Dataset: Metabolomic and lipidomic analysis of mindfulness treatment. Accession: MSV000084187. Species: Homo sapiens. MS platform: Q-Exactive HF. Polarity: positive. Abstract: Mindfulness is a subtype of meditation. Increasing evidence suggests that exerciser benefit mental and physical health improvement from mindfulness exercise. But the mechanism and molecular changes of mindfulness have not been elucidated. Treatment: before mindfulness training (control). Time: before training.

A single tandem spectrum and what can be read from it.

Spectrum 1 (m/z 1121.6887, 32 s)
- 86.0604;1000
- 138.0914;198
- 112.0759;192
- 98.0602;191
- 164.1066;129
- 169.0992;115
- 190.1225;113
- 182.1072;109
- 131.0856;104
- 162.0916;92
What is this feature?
Fragments with one fitting formula: 138.0914 C8H12NO+, 131.0856 C10H11+, 112.0759 C6H10NO+, 98.0602 C5H8NO+, 86.0604 C4H8NO+. No confident formula. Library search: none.
